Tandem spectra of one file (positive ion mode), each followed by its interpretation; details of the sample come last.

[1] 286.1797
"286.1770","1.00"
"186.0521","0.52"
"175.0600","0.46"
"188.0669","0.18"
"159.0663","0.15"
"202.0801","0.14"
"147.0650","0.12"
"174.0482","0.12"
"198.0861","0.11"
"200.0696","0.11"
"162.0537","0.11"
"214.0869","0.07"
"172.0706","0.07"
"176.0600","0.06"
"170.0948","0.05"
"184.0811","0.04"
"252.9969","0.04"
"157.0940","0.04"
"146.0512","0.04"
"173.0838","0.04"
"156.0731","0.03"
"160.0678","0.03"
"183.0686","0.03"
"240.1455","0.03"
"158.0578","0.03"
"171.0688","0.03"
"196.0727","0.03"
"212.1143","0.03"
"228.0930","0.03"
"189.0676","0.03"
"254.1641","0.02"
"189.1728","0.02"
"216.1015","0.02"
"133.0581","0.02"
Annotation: Ion formula probably C18H24NO2+. Some main peaks are unassigned, so the spectrum may be mixed. RT = 479 s

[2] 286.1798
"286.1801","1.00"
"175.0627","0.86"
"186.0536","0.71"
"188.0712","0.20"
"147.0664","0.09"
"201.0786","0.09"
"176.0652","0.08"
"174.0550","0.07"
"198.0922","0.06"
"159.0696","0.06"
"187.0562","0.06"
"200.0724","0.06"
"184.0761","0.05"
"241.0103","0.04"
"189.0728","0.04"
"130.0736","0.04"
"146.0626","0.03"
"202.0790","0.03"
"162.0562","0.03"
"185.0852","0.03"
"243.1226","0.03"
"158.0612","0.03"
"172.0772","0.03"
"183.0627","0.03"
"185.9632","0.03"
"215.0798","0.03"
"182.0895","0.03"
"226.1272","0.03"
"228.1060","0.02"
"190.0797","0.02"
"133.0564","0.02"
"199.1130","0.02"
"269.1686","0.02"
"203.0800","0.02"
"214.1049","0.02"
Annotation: Probably not a sample metabolite as such: calcium adduct ion, CaC15H29NNa+. (p = 0.79). RT = 489 s

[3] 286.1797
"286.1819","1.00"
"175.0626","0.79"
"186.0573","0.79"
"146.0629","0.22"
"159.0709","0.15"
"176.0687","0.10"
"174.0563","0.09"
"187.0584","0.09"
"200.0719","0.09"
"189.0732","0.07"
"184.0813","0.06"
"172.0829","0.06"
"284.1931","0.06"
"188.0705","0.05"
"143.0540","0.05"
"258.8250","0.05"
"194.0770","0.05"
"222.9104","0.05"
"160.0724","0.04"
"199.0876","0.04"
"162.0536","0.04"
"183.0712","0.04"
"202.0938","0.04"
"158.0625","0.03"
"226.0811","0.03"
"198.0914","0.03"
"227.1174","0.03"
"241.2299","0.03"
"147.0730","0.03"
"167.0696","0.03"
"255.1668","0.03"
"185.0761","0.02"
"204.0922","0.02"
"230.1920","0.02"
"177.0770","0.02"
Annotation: Ion formula probably C18H24NO2+. This scan alone may not settle the call. RT = 500 s

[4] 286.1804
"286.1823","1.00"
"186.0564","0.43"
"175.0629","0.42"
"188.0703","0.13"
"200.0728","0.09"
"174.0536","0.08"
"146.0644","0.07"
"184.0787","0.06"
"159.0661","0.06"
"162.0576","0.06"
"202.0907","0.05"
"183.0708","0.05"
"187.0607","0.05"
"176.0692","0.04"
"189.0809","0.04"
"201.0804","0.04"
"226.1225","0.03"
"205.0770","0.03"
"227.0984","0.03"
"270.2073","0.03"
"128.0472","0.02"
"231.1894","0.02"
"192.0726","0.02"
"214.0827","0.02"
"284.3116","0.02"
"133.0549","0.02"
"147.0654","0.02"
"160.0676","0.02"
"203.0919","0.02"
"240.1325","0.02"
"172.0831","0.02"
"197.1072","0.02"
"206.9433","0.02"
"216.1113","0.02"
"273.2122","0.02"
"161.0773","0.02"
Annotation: Ion C18H24NO2+, likely [M+H]+ of C18H23NO2; structure open. (p = 0.83). RT = 502 s.
Ranked candidates for C18H23NO2 [M+H]+: 1-hydroxy-2-(non-1-en-1-yl)quinolin-4-one, CCCCCCCC=Cc1cc(=O)c2ccccc2n1O (0.31); 1-hydroxy-2-[(E)-non-2-enyl]quinolin-4-one, CCCCCCC=CCc1cc(=O)c2ccccc2n1O (0.05); 2-octan-2-ylquinoline-4-carboxylic acid, CCCCCCC(C)c1cc(C(=O)O)c2ccccc2n1 (0.03); not listed (0.61)
Assigned peaks: 286.1823 C18H24NO2+ precursor; 226.1225 C15H16NO+ (loss of C3H8O); 200.0728 C12H10NO2+ (loss of C6H14); 188.0703 C11H10NO2+ (loss of C7H14); 186.0564 C11H8NO2+ (loss of C7H16); 174.0536 C10H8NO2+ (loss of C8H16)

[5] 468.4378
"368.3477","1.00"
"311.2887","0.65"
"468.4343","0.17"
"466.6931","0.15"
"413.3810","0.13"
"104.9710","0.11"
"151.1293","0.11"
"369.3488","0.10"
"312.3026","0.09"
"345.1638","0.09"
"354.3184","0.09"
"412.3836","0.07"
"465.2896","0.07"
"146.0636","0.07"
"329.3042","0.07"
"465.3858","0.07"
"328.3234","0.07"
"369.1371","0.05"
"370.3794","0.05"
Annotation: Ion formula probably C29H58NO3+. This scan alone may not settle the call. RT = 484 s

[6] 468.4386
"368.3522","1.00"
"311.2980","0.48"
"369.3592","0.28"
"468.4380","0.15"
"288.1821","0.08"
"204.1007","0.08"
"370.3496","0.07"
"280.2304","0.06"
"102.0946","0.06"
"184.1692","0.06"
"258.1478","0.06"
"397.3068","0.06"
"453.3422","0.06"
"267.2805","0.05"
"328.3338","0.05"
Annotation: [M+H]+ of C29H57NO3; probably CCCCCCCCCCCCCCCCCC(=O)OCCN1C(C)(C)CC(O)CC1(C)C or a near isomer. (p = 0.73). RT = 465 s.
Ranked candidates for C29H57NO3 [M+H]+: CCCCCCCCCCCCCCCCCC(=O)OCCN1C(C)(C)CC(O)CC1(C)C (0.73); not listed (0.27)
Assigned peaks: 468.4380 C29H58NO3+ precursor; 370.3496 C26H44N+ (loss of C3H14O3); 368.3522 C23H46NO2+ (loss of C6H12O); 311.2980 C20H39O2+ (loss of C9H19NO); 184.1692 C11H22NO+

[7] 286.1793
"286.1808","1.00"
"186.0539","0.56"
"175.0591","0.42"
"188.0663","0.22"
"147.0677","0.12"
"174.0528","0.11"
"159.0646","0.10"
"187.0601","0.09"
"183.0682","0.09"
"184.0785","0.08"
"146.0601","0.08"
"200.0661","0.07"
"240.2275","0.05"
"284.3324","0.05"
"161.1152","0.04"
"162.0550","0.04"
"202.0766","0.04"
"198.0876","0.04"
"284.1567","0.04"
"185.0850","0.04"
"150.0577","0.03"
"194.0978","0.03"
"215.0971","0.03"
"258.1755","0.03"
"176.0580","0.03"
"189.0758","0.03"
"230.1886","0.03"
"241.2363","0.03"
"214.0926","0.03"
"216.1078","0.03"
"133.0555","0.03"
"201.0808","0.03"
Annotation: Ion C18H24NO2+, likely [M+H]+ of C18H23NO2; structure open. RT = 483 s

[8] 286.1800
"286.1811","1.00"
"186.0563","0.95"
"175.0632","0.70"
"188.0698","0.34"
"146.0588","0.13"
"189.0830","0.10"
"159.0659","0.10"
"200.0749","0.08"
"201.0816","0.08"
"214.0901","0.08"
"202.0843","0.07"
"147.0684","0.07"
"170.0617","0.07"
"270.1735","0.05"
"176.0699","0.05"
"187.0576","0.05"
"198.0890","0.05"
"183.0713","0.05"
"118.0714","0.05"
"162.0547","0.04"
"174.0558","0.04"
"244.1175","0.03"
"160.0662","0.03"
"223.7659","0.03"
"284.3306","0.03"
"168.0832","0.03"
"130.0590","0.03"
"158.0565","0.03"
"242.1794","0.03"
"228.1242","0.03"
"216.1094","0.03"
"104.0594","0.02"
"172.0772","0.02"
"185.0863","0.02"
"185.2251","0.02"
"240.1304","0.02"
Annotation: Probably not a sample metabolite as such: calcium adduct ion, CaC15H29NNa+. (p = 0.79). RT = 468 s

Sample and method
Species: Pseudomonas aeruginosa
Instrument: microTOF LC
Study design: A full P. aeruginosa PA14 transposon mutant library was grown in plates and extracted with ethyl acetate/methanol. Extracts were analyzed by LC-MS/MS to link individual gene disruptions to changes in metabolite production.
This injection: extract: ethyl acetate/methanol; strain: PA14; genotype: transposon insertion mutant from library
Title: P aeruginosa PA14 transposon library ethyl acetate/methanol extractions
